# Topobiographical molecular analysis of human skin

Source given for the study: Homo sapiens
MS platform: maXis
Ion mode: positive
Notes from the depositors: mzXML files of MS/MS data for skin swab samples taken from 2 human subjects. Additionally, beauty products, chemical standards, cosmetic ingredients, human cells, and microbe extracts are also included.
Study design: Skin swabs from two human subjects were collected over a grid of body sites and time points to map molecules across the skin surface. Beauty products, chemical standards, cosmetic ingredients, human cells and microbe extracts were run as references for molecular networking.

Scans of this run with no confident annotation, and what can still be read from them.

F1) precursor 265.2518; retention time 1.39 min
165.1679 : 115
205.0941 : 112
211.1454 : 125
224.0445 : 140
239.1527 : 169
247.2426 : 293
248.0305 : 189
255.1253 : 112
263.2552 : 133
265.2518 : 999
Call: Tentative composition C18H33O+. Much of the strong signal is not assigned to this ion.

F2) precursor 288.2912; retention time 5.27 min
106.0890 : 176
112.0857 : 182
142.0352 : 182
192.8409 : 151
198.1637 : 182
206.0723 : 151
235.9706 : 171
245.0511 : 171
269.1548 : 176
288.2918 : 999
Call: Tentative composition C17H38NO2+. A better scan would help confirm this. Much of the strong signal is not assigned to this ion.

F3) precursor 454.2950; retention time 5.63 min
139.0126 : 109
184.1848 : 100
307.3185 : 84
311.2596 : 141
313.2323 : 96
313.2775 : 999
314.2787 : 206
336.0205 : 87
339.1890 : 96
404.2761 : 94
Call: Tentative composition C21H45NO7P+. Much of the strong signal is not assigned to this ion.

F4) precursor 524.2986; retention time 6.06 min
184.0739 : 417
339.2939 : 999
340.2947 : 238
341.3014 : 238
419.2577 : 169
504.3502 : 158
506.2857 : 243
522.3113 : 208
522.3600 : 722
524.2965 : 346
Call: Tentative composition C24H47NO9P+.

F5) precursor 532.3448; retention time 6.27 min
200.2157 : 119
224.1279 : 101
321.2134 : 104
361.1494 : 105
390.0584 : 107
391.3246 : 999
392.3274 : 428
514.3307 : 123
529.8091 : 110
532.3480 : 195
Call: Tentative composition C27H51NO7P+.

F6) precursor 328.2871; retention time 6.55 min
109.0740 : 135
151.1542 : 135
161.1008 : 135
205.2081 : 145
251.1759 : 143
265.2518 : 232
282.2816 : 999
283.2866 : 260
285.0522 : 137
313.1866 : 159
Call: Tentative composition C19H38NO3+.

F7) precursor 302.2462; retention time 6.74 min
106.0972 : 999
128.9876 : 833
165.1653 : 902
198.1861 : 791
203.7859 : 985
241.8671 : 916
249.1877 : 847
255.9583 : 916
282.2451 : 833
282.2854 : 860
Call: Tentative composition C18H33NNaO+. This ion alone may not settle the call. Much of the strong signal is not assigned to this ion.

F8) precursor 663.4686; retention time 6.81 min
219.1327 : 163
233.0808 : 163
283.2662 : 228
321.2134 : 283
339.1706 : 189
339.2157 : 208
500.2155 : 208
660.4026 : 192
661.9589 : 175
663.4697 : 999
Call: Tentative composition C33H68NaO11+. This ion alone may not settle the call. Much of the strong signal is not assigned to this ion.

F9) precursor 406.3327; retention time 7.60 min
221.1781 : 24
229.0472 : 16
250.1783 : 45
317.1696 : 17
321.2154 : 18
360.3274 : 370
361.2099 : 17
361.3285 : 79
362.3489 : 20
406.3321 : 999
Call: Tentative composition C25H44NO3+. Estimated probability 0.84.
Peaks: 250.1783 C15H24NO2+ loss of C10H20O; 360.3274 C24H42NO+ loss of CH2O2; 406.3321 C25H44NO3+ (precursor)

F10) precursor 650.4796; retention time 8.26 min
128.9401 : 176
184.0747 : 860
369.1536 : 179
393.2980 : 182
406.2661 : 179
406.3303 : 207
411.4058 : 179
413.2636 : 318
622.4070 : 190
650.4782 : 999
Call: A weak lead: PC 26:0, C34H68NO8P, [M+H]+. Estimated probability 0.59.
Peaks: 184.0747 C12H10NO+; 406.2661 C20H41NO5P+; 413.2636 C19H42O7P+; 650.4782 C34H69NO8P+ (precursor)
